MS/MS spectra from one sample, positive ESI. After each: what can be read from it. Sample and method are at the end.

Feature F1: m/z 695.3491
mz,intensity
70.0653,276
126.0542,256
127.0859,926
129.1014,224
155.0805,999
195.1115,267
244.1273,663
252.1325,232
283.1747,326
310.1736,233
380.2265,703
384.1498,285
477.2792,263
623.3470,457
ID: Small ions: 70.0653 C4H8N+. Commonly read as 70.0653 (proline immonium), though other structures fit. It comes off at 162 s.

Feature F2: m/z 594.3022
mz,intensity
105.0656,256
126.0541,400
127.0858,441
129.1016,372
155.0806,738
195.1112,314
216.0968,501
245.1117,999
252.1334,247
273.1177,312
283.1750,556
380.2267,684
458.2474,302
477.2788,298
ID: Small ions: 105.0656 C3H9N2O2+. It comes off at 163 s.

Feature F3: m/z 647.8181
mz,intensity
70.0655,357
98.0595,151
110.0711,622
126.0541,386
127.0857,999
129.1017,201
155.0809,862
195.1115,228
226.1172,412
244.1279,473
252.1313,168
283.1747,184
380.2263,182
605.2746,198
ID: Small ions: 110.0711 C5H8N3+, 70.0655 C4H8N+. Commonly read as 110.0711 (histidine immonium), 70.0655 (proline immonium), though other structures fit. It comes off at 164 s.

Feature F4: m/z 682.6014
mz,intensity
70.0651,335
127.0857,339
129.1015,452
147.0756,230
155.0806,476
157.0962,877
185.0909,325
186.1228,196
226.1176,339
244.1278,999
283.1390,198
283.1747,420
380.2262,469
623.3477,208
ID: Small ions: 70.0651 C4H8N+. Commonly read as 70.0651 (proline immonium), though other structures fit. It comes off at 164 s.

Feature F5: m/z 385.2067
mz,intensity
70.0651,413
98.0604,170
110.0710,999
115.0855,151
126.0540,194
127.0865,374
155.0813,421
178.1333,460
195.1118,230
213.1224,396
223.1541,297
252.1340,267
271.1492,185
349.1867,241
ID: Mass differences fit 2 H2O to 349.1867, C6H10O5 to 223.1541. Small ions: 110.0710 C5H8N3+, 98.0604 C5H8NO+, 70.0651 C4H8N+. Commonly read as 110.0710 (histidine immonium), 70.0651 (proline immonium), though other structures fit. It comes off at 168 s.

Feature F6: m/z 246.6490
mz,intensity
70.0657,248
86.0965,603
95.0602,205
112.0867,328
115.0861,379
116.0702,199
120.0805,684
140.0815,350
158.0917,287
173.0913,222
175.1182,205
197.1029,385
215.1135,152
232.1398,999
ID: No confident match or formula. It comes off at 169 s.

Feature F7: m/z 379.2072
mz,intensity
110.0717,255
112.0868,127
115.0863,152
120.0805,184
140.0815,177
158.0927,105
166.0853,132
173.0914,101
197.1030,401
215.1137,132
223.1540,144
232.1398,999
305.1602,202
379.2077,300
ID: Ion C17H27N6O4+, likely [M+H]+ of C17H26N6O4; structure open. Class: Polypeptides. Estimated probability 0.96. It comes off at 169 s.
Annotated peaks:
- 110.0717 C5H8N3+
- 112.0868 C5H10N3+
- 115.0863 C5H11N2O+
- 120.0805 C8H10N+
- 140.0815 C6H10N3O+
- 158.0927 C6H12N3O2+
- 166.0853 C7H10N4O+•
- 197.1030 C8H13N4O2+
- 215.1137 C8H15N4O3+
- 305.1602 C15H21N4O3+ (loss of C2H6N2O)
- 379.2077 precursor
Chance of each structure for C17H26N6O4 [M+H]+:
- Gly-Arg-Phe, NCC(=O)NC(CCCN=C(N)N)C(=O)NC(Cc1ccccc1)C(=O)O 0.62
- other 0.38

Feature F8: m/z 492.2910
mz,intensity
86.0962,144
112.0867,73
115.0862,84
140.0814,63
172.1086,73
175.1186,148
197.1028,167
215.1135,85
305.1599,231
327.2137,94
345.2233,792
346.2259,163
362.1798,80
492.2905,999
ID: Small ions: 172.1086 C7H14N3O2+, 115.0862 C5H11N2O+, 112.0867 C5H10N3+, 86.0962 C5H12N+. Commonly read as 86.0962 (leucine or isoleucine immonium), though other structures fit. It comes off at 170 s.

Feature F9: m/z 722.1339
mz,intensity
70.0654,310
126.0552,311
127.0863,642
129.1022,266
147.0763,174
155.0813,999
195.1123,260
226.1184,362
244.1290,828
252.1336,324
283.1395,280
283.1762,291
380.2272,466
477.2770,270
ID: Small ions: 147.0763 C5H11N2O3+, 126.0552 C6H8NO2+, 70.0654 C4H8N+. Commonly read as 70.0654 (proline immonium), though other structures fit. It comes off at 171 s.

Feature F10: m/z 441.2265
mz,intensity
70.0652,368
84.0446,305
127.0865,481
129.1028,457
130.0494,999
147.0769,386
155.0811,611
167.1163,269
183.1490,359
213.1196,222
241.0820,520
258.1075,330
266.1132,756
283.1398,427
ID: Small ions: 147.0769 C5H11N2O3+, 129.1028 C6H13N2O+, 84.0446 C4H6NO+, 70.0652 C4H8N+. Commonly read as 84.0446 (glutamate or glutamine fragment), 70.0652 (proline immonium), though other structures fit. It comes off at 172 s.

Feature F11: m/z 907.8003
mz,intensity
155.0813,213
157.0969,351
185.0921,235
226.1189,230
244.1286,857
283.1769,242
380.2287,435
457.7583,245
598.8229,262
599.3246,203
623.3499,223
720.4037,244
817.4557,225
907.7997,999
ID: No annotation. It comes off at 172 s.

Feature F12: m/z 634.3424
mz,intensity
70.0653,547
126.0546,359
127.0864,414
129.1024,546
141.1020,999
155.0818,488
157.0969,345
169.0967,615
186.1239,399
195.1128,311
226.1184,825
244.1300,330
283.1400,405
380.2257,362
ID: Small ions: 155.0818 C7H11N2O2+, 70.0653 C4H8N+. Commonly read as 70.0653 (proline immonium), though other structures fit. It comes off at 172 s.

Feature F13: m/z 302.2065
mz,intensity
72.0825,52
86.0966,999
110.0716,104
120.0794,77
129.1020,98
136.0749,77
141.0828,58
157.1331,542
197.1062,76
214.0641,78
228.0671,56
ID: Ion C14H28N3O4+, likely [M+H]+ of C14H27N3O4; structure open. A better scan would help confirm this. Estimated probability 0.74. It comes off at 174 s.
Annotated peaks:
- 86.0966 C5H12N+
- 110.0716 C5H8N3+
- 129.1020 C6H13N2O+
- 157.1331 C8H17N2O+

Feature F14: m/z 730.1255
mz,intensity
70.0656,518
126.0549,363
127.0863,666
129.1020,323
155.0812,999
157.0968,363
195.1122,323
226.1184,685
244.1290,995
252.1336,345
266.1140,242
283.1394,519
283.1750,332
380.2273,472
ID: Small ions: 70.0656 C4H8N+. Commonly read as 70.0656 (proline immonium), though other structures fit. It comes off at 175 s.

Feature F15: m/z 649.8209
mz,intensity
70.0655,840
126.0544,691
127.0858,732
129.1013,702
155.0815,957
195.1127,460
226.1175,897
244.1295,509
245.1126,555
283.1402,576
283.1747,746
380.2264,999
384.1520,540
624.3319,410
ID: Small ions: 70.0655 C4H8N+. Commonly read as 70.0655 (proline immonium), though other structures fit. It comes off at 175 s.

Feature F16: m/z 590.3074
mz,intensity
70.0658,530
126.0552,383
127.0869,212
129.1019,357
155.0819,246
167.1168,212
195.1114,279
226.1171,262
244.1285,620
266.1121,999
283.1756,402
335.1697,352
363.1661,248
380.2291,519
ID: Small ions: 155.0819 C7H11N2O2+, 127.0869 C6H11N2O+, 126.0552 C6H8NO2+, 70.0658 C4H8N+. Commonly read as 70.0658 (proline immonium), though other structures fit. It comes off at 176 s.

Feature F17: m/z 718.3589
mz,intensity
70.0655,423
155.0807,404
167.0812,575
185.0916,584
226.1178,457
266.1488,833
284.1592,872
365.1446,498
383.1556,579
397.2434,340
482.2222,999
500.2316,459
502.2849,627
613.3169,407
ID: Ion C30H52N7O13+, likely [M+H]+ of C30H51N7O13; structure open. Estimated probability 0.72. It comes off at 177 s.
Annotated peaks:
- 70.0655 C4H8N+
- 155.0807 C5H9N5O+•
- 167.0812 C8H11N2O2+
- 226.1178 C8H14N6O2+•
- 365.1446 C15H25O10+
- 613.3169 C24H47N5O13+•

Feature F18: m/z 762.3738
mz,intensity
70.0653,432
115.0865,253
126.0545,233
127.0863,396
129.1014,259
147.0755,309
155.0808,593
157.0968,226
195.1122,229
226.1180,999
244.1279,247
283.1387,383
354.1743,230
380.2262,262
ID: Small ions: 115.0865 C5H11N2O+, 70.0653 C4H8N+. Commonly read as 70.0653 (proline immonium), though other structures fit. It comes off at 178 s.

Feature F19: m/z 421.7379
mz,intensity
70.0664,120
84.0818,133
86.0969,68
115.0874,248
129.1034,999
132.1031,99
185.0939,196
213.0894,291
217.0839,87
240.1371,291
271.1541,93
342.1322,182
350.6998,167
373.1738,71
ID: Small ions: 129.1034 C6H13N2O+, 115.0874 C5H11N2O+, 86.0969 C5H12N+. It comes off at 179 s.

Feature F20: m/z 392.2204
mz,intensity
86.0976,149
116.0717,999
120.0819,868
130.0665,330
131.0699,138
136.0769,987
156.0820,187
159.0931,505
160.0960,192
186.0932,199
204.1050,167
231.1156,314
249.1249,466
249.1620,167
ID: Small ions: 156.0820 C11H10N+, 120.0819 C8H10N+. Commonly read as 120.0819 (phenylalanine immonium), though other structures fit. It comes off at 179 s.

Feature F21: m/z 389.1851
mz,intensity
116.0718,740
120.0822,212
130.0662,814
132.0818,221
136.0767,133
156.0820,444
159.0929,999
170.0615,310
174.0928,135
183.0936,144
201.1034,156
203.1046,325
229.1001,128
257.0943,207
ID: Best ion formula, uncertain: C19H25N4O5+. A better scan would help confirm this. Estimated probability 0.66. It comes off at 180 s.
Annotated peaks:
- 116.0718 C5H10NO2+
- 130.0662 C9H8N+
- 132.0818 C9H10N+
- 136.0767 C8H10NO+
- 156.0820 C11H10N+
- 159.0929 C10H11N2+
- 174.0928 C11H12NO+
- 201.1034 C12H13N2O+
- 257.0943 C17H11N3+•
Chance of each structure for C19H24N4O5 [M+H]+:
- NC(Cc1c[nH]c2ccccc12)C(=O)NC(CO)C(=O)N1CCCC1C(=O)O 0.48
- other 0.52

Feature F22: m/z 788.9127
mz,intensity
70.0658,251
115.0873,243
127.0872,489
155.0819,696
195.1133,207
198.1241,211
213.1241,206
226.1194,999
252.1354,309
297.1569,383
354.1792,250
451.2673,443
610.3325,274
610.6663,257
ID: Small ions: 155.0819 C7H11N2O2+, 127.0872 C6H11N2O+, 115.0873 C5H11N2O+, 70.0658 C4H8N+. Commonly read as 70.0658 (proline immonium), though other structures fit. It comes off at 184 s.

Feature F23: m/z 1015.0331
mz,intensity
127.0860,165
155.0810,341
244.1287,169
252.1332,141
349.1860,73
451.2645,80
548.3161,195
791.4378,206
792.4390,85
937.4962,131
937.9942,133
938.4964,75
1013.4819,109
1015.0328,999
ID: Unknown. It comes off at 186 s.

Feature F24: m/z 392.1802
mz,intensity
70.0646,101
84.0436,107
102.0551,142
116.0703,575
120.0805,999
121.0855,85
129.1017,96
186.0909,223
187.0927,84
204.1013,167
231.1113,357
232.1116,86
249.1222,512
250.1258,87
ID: Likely Glu-Phe-Pro, NC(CCC(=O)O)C(=O)NC(Cc1ccccc1)C(=O)N1CCCC1C(=O)O or a close isomer (C19H25N3O6, [M+H]+). Class: Carboxylic acids and derivatives. Estimated probability 0.73. It comes off at 186 s.
Annotated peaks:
- 70.0646 C4H8N+
- 102.0551 C4H8NO2+
- 116.0703 C5H10NO2+
- 120.0805 C8H10N+
- 129.1017 C6H13N2O+
- 186.0909 C12H12NO+
- 232.1116 C17H14N+
Chance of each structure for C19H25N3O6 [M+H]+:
- Glu-Phe-Pro, NC(CCC(=O)O)C(=O)NC(Cc1ccccc1)C(=O)N1CCCC1C(=O)O 0.73
- Phe-Glu-Pro, NC(Cc1ccccc1)C(=O)NC(CCC(=O)O)C(=O)N1CCCC1C(=O)O 0.04
- other 0.23

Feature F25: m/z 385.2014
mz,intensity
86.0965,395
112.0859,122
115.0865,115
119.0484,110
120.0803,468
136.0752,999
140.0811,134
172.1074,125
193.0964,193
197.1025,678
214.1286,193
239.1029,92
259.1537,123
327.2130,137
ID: Small ions: 115.0865 C5H11N2O+, 86.0965 C5H12N+. Commonly read as 86.0965 (leucine or isoleucine immonium), though other structures fit. It comes off at 187 s.

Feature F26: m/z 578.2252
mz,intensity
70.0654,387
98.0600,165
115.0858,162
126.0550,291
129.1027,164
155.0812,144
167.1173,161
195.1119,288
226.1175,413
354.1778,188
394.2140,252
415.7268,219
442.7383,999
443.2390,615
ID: Small ions: 129.1027 C6H13N2O+, 70.0654 C4H8N+. Commonly read as 70.0654 (proline immonium), though other structures fit. It comes off at 188 s.

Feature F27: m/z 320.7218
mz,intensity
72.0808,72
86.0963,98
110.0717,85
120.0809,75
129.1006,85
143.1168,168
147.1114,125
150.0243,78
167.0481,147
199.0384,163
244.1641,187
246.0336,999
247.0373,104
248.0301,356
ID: Small ions: 120.0809 C8H10N+, 110.0717 C5H8N3+, 86.0963 C5H12N+, 72.0808 C4H10N+. It comes off at 189 s.

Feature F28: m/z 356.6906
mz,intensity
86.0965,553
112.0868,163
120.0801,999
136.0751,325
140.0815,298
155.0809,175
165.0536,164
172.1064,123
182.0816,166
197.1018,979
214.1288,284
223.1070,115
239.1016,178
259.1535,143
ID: Small ions: 140.0815 C6H10N3O+, 112.0868 C5H10N3+, 86.0965 C5H12N+. Commonly read as 86.0965 (leucine or isoleucine immonium), though other structures fit. It comes off at 190 s.

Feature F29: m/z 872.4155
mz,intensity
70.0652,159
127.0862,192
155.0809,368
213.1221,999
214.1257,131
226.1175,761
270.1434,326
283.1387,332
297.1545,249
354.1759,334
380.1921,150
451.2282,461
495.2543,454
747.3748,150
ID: Small ions: 70.0652 C4H8N+. Commonly read as 70.0652 (proline immonium), though other structures fit. It comes off at 190 s.

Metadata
Source: Homo sapiens
MS platform: maXis
Material: saliva
Treatment: before tooth brushing
Extract: methanol
Time: time point 1
Study: SEED - Saliva Metabolomics
